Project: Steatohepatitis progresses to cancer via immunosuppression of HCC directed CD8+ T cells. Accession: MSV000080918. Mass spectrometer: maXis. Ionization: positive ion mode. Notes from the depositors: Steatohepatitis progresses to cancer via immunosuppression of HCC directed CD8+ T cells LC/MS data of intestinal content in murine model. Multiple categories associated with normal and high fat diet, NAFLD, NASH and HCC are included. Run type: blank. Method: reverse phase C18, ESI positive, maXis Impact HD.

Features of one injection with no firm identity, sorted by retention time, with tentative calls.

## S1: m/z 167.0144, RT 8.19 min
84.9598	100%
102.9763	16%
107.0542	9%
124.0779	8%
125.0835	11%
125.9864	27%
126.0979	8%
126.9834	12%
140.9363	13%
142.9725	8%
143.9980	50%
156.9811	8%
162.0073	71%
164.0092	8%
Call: Probably not a sample metabolite as such: manganese adduct ion, MnC6H10NO+.

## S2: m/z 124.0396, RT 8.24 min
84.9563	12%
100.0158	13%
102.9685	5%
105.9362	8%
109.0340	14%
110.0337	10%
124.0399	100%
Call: Ion formula C6H6NO2+; adduct and structure open. A better scan would help confirm this.

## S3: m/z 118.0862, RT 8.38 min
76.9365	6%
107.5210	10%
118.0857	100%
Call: Ion formula C5H12NO2+; adduct and structure open. A better scan would help confirm this.

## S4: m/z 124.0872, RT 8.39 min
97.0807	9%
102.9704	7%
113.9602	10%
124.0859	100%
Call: Ion formula C6H10N3+; adduct and structure open. A better scan would help confirm this.

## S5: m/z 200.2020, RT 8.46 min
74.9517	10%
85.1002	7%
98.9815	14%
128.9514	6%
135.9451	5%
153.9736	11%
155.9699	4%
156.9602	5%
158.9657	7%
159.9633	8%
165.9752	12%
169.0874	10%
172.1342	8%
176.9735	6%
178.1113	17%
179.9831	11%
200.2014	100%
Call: Best ion formula, uncertain: C12H26NO+. A better scan would help confirm this.

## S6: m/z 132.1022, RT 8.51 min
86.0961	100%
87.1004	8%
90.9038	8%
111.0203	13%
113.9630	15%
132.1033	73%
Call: Tentatively Leucine, CC(C)CC(N)C(=O)O or a related isomer (C6H13NO2, [M+H]+). Likely class: Carboxylic acids and derivatives.
Chance of each structure for C6H13NO2 [M+H]+: 0.61 Leucine, CC(C)CC(N)C(=O)O | 0.07 Isoleucine, CCC(C)C(N)C(=O)O | 0.32 something else
Fragment ions: 86.0961 = C5H12N+ (CH2O2 lost) | 132.1033 = C6H14NO2+ precursor

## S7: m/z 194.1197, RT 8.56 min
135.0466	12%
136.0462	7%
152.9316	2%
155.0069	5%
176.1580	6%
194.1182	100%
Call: Ion formula C11H16NO2+; adduct and structure open. A better scan would help confirm this.

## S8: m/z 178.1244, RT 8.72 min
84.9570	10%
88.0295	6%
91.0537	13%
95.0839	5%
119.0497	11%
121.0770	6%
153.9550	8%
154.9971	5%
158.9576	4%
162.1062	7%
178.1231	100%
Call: Ion formula C11H16NO+; adduct and structure open. A better scan would help confirm this.

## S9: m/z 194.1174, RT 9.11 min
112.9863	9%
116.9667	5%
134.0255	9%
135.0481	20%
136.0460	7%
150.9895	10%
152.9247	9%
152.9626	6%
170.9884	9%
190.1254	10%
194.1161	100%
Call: Ion formula C11H16NO2+; adduct and structure open. A better scan would help confirm this.

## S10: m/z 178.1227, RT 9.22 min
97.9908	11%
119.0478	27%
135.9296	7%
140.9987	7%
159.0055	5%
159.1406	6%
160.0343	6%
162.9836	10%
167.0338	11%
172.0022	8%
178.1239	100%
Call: Ion formula C11H16NO+; adduct and structure open. A better scan would help confirm this.

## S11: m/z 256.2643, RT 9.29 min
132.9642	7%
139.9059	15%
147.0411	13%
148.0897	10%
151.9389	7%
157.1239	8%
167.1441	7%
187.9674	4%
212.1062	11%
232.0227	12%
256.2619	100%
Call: Ion formula C16H34NO+; adduct and structure open. A better scan would help confirm this.

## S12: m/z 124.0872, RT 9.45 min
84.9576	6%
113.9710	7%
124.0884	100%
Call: Best ion formula, uncertain: C6H10N3+. A better scan would help confirm this.

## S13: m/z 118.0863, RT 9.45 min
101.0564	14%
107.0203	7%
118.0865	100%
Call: Best ion formula, uncertain: C5H12NO2+. A better scan would help confirm this.

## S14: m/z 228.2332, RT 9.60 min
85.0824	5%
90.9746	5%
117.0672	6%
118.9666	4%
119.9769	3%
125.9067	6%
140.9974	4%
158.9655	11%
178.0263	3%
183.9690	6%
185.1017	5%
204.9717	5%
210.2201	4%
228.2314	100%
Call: Best ion formula, uncertain: C14H30NO+. A better scan would help confirm this.

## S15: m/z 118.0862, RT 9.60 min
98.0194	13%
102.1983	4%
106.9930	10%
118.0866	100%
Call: Ion formula C5H12NO2+; adduct and structure open. A better scan would help confirm this.
